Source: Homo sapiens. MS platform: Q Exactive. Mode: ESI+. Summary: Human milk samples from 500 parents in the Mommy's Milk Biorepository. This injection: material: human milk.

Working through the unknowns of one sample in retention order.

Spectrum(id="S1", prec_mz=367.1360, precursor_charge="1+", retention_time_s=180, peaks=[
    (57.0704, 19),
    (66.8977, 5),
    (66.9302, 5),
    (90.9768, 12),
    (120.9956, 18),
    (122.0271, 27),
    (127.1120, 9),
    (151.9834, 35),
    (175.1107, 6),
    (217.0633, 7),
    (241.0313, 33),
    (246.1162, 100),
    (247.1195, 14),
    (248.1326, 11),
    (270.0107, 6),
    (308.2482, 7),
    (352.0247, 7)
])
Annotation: [M+H]+ of C14H26N2O5S2; best candidate, uncertain: CCCCCCCC(=O)NC(CSSCC(N)C(=O)O)C(=O)O.
Ranked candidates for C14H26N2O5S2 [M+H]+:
- CCCCCCCC(=O)NC(CSSCC(N)C(=O)O)C(=O)O (0.52)
- CCCCCCCC(=O)OC(=O)C(N)CSSCC(N)C(=O)O (0.09)
- something else (0.39)
Fragment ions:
- 57.0704 = C4H9+
- 120.9956 = C3H5O3S+
- 122.0271 = C3H8NO2S+
- 127.1120 = C8H15O+
- 151.9834 = C3H6NO2S2+
- 241.0313 = C6H13N2O4S2+
- 246.1162 = C11H20NO3S+
- 248.1326 = C11H22NO3S+

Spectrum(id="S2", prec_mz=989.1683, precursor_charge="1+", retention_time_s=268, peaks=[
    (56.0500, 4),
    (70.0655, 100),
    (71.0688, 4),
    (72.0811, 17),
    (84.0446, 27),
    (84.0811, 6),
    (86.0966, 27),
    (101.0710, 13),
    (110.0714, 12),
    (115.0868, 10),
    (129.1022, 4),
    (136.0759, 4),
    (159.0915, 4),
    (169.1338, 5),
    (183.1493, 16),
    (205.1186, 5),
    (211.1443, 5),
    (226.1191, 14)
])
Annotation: Low-mass fragments fit 169.1338 C9H17N2O+, 115.0868 C5H11N2O+, 110.0714 C5H8N3+, 101.0710 C4H9N2O+, 86.0966 C5H12N+, 84.0811 C5H10N+, 84.0446 C4H6NO+, 72.0811 C4H10N+, 70.0655 C4H8N+.

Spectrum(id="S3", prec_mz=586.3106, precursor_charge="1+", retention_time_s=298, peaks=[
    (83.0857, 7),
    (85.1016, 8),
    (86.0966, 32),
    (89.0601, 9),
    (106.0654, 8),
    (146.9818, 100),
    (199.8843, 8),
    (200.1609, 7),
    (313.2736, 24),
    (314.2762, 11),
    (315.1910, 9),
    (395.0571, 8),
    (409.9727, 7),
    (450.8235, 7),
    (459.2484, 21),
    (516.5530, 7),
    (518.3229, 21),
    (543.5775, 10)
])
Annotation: Low-mass fragments fit 106.0654 C7H8N+, 89.0601 C4H9O2+, 86.0966 C5H12N+, 85.1016 C6H13+, 83.0857 C6H11+.

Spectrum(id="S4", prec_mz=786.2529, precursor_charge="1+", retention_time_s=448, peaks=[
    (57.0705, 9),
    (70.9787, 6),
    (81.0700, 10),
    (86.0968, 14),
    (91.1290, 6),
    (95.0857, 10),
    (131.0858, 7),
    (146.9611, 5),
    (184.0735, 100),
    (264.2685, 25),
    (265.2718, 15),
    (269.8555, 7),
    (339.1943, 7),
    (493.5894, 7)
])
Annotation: Low-mass fragments fit 131.0858 C10H11+, 95.0857 C7H11+, 86.0968 C5H12N+, 81.0700 C6H9+.

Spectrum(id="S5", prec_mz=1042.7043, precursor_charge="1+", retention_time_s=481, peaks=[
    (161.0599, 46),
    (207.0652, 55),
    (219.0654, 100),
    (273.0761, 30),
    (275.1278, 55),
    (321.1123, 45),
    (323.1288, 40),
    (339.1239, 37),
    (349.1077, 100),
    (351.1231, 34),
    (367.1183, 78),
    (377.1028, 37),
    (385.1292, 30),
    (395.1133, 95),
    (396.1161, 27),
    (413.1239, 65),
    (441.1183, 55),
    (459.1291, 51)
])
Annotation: Unknown.
